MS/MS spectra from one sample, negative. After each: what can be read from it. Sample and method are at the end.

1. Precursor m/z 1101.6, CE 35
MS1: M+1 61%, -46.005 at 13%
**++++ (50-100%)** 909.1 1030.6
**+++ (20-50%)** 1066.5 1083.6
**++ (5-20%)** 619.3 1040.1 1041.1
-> Tentative composition C54H85O23-. tR 3906 s.

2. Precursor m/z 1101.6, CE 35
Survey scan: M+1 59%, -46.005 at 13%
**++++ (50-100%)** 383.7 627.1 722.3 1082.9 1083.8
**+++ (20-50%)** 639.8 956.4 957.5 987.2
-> Tentative composition C54H85O23-. tR 3907 s.

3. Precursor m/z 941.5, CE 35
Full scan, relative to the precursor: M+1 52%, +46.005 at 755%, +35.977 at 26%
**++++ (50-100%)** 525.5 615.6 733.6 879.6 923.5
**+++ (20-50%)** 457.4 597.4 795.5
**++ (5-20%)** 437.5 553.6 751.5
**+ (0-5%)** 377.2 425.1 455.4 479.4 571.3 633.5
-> Tentative composition C48H77O18-. tR 3931 s.

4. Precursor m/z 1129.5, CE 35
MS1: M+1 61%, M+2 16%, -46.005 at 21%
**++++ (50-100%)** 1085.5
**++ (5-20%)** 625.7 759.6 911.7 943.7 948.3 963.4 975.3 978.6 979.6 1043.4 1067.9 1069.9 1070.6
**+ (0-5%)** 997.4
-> Tentative composition C55H85O24-. tR 4028 s.

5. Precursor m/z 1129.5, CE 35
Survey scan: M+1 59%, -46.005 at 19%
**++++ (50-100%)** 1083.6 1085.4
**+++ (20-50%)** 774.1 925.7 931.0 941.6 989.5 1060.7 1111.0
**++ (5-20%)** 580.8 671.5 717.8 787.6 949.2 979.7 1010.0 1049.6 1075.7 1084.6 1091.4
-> Tentative composition C55H85O24-. A better scan would help confirm this. tR 4030 s.

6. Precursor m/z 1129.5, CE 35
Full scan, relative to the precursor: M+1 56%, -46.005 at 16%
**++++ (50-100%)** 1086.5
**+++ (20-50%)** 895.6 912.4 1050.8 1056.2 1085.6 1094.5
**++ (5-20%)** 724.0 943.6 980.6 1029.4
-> Tentative composition C55H85O24-. A better scan would help confirm this. tR 4036 s.

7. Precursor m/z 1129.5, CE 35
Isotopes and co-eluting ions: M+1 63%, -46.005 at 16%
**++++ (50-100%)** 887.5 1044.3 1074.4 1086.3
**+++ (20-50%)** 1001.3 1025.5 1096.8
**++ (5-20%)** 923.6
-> Tentative composition C55H85O24-. tR 4038 s.

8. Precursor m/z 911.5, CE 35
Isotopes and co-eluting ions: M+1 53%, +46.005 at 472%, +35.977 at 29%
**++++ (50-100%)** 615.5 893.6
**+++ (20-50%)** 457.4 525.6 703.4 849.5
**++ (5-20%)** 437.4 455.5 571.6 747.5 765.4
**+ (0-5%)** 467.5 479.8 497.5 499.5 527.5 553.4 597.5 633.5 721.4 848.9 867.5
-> Tentative composition C47H75O17-. tR 4069 s.

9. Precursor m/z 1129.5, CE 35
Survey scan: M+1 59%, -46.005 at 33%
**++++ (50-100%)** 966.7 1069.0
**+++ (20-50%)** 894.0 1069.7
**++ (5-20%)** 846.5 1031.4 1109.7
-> Tentative composition C55H85O24-. tR 4099 s.

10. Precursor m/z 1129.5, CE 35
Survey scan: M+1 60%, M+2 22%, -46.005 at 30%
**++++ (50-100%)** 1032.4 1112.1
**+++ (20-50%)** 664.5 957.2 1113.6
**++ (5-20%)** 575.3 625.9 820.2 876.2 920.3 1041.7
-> Tentative composition C55H85O24-. tR 4116 s.

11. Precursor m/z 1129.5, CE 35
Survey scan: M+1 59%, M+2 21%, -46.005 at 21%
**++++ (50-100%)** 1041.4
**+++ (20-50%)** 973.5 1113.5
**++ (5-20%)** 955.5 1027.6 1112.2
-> Tentative composition C55H85O24-. tR 4140 s.

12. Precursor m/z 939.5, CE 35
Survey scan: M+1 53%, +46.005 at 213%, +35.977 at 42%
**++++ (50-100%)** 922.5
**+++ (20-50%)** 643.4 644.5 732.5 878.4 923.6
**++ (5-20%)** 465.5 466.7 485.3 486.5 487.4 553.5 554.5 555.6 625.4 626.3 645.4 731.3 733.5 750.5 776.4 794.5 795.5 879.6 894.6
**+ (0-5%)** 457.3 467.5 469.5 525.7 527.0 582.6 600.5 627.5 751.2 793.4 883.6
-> Tentative composition C48H75O18-. Estimated probability 0.54. tR 4641 s.

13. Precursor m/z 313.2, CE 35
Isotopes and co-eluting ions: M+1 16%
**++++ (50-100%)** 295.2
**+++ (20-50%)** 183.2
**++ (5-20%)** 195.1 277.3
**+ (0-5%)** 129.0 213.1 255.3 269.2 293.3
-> Tentative composition C18H33O4-. tR 4692 s.

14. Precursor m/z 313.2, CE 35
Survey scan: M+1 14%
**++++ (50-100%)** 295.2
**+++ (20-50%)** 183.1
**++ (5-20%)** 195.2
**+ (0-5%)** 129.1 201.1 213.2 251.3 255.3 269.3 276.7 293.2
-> Tentative composition C18H33O4-. A better scan would help confirm this. tR 4695 s.

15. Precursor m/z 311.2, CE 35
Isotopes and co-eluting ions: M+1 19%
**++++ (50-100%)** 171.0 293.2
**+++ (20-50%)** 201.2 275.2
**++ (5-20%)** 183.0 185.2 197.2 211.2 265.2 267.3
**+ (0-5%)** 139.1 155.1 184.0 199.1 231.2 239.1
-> Tentative composition C18H31O4-. tR 4711 s.

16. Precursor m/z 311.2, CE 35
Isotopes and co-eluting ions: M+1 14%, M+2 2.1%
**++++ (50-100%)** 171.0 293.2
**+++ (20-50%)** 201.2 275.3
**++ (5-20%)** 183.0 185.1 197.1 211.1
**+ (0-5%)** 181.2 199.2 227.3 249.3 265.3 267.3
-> Tentative composition C18H31O4-. A better scan would help confirm this. tR 4713 s.

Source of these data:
Listed for the study as a whole: food metagenome, blank sample
MS platform: LTQ-FT (Thermo Fisher Scientific)
Sample metadata: food: Tofu; organism: food metagenome
Dataset: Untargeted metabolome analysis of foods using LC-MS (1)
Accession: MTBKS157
